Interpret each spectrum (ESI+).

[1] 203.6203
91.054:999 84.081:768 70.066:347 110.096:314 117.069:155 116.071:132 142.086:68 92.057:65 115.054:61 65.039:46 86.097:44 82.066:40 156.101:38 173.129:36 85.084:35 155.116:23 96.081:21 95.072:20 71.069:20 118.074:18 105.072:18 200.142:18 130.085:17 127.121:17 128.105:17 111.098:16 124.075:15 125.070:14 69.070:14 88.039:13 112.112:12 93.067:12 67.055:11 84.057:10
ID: No annotation. Retention 1.9 min.

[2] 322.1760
181.098:999[C9H13N2O2+] 138.091:580[C8H12NO+] 163.086:571[C9H11N2O+] 168.065:391[C8H10NO3+] 108.044:176[C6H6NO+] 185.090:172 121.076:116[C7H9N2+] 110.072:108[C5H8N3+] 124.074:93 122.058:83 248.024:82 164.087:81 139.096:75 202.019:71 150.056:62 182.100:57 230.014:56 94.066:55 140.071:55[C7H10NO2+] 70.064:55 215.120:53
ID: Ion formula probably C16H24N3O4+. This ion alone may not settle the call. Retention 2.4 min.

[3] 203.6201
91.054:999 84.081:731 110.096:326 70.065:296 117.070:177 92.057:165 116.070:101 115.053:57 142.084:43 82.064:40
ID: Unknown. Retention 2.4 min.

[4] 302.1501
159.092:999[C10H11N2+] 132.081:530[C9H10N+] 130.064:170[C9H8N+] 170.059:134[C11H8NO+] 114.054:102[C5H8NO2+] 142.065:98[C10H8N+] 144.082:77 160.097:73 160.076:64[C10H10NO+] 120.083:60 172.079:43 186.114:41
ID: [M+H]+ of C16H19N3O3; probably trp-pro, NC(Cc1c[nH]c2ccccc12)C(=O)N1CCCC1C(=O)O or a near isomer. Retention 2.7 min.
Ranked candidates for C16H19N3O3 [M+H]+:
- trp-pro, NC(Cc1c[nH]c2ccccc12)C(=O)N1CCCC1C(=O)O 83%
- something else 17%

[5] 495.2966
495.296:999[precursor] 466.270:295[C27H36N3O4+ (loss of CH3N)] 478.271:166 155.117:118[C8H15N2O+] 421.213:106[C25H29N2O4+ (loss of C3H10N2)] 225.091:104[C15H13O2+] 452.254:93[C26H34N3O4+ (loss of C2H5N)] 112.112:83[C7H14N+] 467.274:82 479.275:51 100.076:47[C5H10NO+] 253.086:45[C16H13O3+] 350.175:45[C22H24NO3+] 129.138:39[C7H17N2+] 422.215:39 271.095:35[C14H13N3O3+•] 324.160:31 368.186:30 453.257:29 229.200:28 213.089:26 84.082:26 169.133:21[C9H17N2O+] 351.177:21 369.187:20 226.095:20 468.275:18 212.175:18[C11H22N3O+] 438.239:16[C25H32N3O4+ (loss of C3H7N)] 423.224:15 98.096:15[C6H12N+] 171.148:15[C9H19N2O+] 113.070:14[C5H9N2O+] 211.077:13 254.089:11 367.203:11
ID: C28H39N4O4+; most likely C28H38N4O4 as [M+H]+. No structure assigned. Retention 2.7 min.
Ranked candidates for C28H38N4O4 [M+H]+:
- O=C1CC2NCCCNCCCCN(CCCN1)C(=O)CCc1ccc(O)c(c1)Oc1ccc2cc1 (in silico) 17%
- something else 83%

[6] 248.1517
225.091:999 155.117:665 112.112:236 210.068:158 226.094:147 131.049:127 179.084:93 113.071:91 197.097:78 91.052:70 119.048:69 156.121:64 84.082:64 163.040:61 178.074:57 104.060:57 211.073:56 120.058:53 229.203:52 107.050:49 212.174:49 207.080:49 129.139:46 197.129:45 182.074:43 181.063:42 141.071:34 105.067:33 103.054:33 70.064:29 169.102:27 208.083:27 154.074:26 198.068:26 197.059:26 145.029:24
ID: By mass alone: 113.071 C5H9N2O+, 112.112 C7H14N+. Retention 2.8 min.

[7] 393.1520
216.089:999[C12H12N2O2+•] 240.088:820[C12H10N5O+] 300.108:786[C14H14N5O3+ (loss of C2H7NO3)] 246.102:244 204.085:155 217.091:152 230.100:149[C8H14N4O4+•] 84.081:137[C5H10N+] 136.074:101[C6H8N4+•] 289.154:88 331.068:88 110.074:87 178.115:86 241.093:82 272.116:81 134.058:78 242.115:78 175.084:75 200.146:75 233.076:75[C8H13N2O6+] 270.179:75 328.142:75
ID: [M+H]+ of C16H20N6O6; best candidate, uncertain: COC(=O)NC(C(=O)OC)C(O)Cc1c(C)nc2n(C)c3nc[nH]c3c(=O)n12. Retention 2.8 min.
Ranked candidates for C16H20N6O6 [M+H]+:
- COC(=O)NC(C(=O)OC)C(O)Cc1c(C)nc2n(C)c3nc[nH]c3c(=O)n12 63%
- COC(=O)NC(CC(O)c1c(C)nc2n(C)c3nc[nH]c3c(=O)n12)C(=O)OC (in silico) 3%
- something else 34%

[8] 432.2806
133.085:999[C6H13O3+] 89.060:978[C4H9O2+] 177.113:281 129.102:224 120.081:216[C8H10N+] 136.076:194[C8H10NO+] 130.084:148 134.090:130 164.069:122[C9H10NO2+] 184.125:122[C14H16+•] 288.141:118 415.254:116[C18H39O10+ (loss of NH3)] 159.092:107 157.063:105 417.237:96 178.119:95 120.063:94 141.025:93 187.148:90[C14H19+] 189.081:88 244.137:87
ID: Ion formula probably C18H42NO10+. This scan alone may not settle the call. Retention 2.9 min.

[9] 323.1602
164.070:999[C9H10NO2+] 136.075:472[C8H10NO+] 124.076:214[C7H10NO+] 182.081:128[C9H12NO3+] 165.073:86 137.080:43 96.081:23 125.079:20 138.091:20 122.061:18 183.085:16
ID: Ion formula probably C16H23N2O5+. Retention 3.1 min.

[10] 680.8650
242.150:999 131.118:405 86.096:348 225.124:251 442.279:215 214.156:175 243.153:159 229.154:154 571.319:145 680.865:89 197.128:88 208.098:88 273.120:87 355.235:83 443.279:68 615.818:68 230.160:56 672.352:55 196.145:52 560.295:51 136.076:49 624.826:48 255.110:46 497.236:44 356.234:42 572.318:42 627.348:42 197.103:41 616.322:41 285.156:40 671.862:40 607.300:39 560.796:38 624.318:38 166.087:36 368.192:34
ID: By mass alone: 131.118 C6H15N2O+, 86.096 C5H12N+. Commonly read as 86.096 (leucine or isoleucine immonium), though other structures fit. Retention 3.2 min.

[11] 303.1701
180.102:999[C10H14NO2+] 124.077:265 138.091:233[C8H12NO+] 181.103:160 164.070:150[C9H10NO2+] 136.076:114[C8H10NO+] 84.083:88 120.082:78 212.077:76 121.091:75 115.053:61[C9H7+] 162.090:59 112.110:51
ID: Ion formula probably C17H23N2O3+. This spectrum alone may not be enough to confirm it. Retention 3.4 min.
Ranked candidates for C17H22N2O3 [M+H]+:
- CCC1=C(C)C(=O)NC1=Cc1[nH]c(C)c(CCC(=O)O)c1C 15%
- CCC1=C(CC)C(=Cc2[nH]cc(CCC(=O)O)c2C)NC1=O 3%
- something else 82%

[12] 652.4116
133.086:999[C6H13O3+] 89.059:625[C4H9O2+] 177.111:250[C8H17O4+] 180.102:193[C10H14NO2+] 635.385:179[C28H59O15+ (loss of NH3)] 652.416:163[precursor] 229.153:98 120.081:88 221.139:87[C10H21O5+] 136.075:77 201.124:71 636.387:66 349.151:64 223.153:61[C10H23O5+] 103.038:59[C4H7O3+] 134.081:58 176.100:57 608.268:56 156.082:54 87.044:53[C4H7O2+] 332.134:51[C14H22NO8+] 171.107:50 178.114:50 515.126:49 635.290:49 437.125:48
ID: [M+NH4]+ of C28H58O15; best candidate, uncertain: HO-PEG14-OH, OCCOCCOCCOCCOCCOCCOCCOCCOCCOCCOCCOCCOCCOCCO. Class: Organooxygen compounds. Retention 3.5 min.
Ranked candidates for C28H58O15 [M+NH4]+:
- HO-PEG14-OH, OCCOCCOCCOCCOCCOCCOCCOCCOCCOCCOCCOCCOCCOCCO 65%
- something else 35%

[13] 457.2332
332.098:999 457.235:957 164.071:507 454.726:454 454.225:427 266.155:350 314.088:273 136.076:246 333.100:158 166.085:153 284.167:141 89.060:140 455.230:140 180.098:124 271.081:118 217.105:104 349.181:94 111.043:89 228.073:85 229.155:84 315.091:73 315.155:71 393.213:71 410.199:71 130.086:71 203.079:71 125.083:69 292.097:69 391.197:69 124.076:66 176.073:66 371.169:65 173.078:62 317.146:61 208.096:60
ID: Ion formula probably C25H33N2O6+. Retention 3.5 min.

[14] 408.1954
125.107:999[C7H13N2+] 156.011:861[C6H6NO2S+] 390.184:302[C20H28N3O3S+ (loss of H2O)] 234.172:209[C14H22N2O+•] 146.096:201[C10H12N+] 84.081:164[C5H10N+] 120.080:156[C8H10N+] 108.044:134[C6H6NO+] 140.016:121[C6H6NOS+] 176.143:121[C12H18N+] 217.146:98 126.110:87 174.127:86[C12H16N+] 129.070:75[C10H9+] 391.187:69 134.096:66[C9H12N+] 108.080:60[C7H10N+] 241.100:60 239.085:59[C11H15N2O2S+] 157.014:58 92.050:53[C6H6N+] 408.195:52[precursor] 251.175:51[C14H23N2O2+] 200.142:48[C14H18N+] 150.091:48[C9H12NO+] 235.176:47 216.138:45[C14H18NO+] 218.153:43[C14H20NO+] 143.118:43[C7H15N2O+] 233.164:41[C14H21N2O+] 199.135:39 106.065:38 188.143:36 331.146:35 158.007:33 114.091:32
ID: [M+H]+ of C20H29N3O4S; best candidate, uncertain: CC(C)(O)CN(CC(O)C(N)Cc1ccccc1)S(=O)(=O)c1ccc(N)cc1. Retention 3.5 min.
Ranked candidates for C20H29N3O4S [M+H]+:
- CC(C)(O)CN(CC(O)C(N)Cc1ccccc1)S(=O)(=O)c1ccc(N)cc1 54%
- something else 46%

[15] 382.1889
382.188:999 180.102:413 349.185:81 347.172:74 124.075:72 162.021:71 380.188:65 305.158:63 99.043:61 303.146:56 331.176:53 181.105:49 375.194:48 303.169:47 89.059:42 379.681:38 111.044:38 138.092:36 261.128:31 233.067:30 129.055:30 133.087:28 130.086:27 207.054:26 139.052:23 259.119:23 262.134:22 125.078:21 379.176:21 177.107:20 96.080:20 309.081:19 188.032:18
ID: By mass alone: 130.086 C6H12NO2+, 129.055 C6H9O3+, 111.044 C6H7O2+, 89.059 C4H9O2+. Retention 3.5 min.

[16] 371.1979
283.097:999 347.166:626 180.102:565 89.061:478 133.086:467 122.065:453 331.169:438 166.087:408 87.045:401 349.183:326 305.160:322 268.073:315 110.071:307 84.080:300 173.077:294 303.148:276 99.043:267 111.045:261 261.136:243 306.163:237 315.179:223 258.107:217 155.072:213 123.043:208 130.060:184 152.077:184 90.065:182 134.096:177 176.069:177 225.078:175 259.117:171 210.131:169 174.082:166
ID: By mass alone: 134.096 C9H12N+, 133.086 C6H13O3+, 110.071 C5H8N3+. Commonly read as 133.086 (polyethylene glycol unit), 110.071 (histidine immonium), though other structures fit. Retention 3.5 min.

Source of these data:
Species: Homo sapiens
MS platform: maXis
Preparation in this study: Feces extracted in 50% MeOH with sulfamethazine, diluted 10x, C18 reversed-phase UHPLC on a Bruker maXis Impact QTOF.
Material: feces
Method: C18 RP-UHPLC, Bruker maXis Impact
Extract: 50% methanol
Clinical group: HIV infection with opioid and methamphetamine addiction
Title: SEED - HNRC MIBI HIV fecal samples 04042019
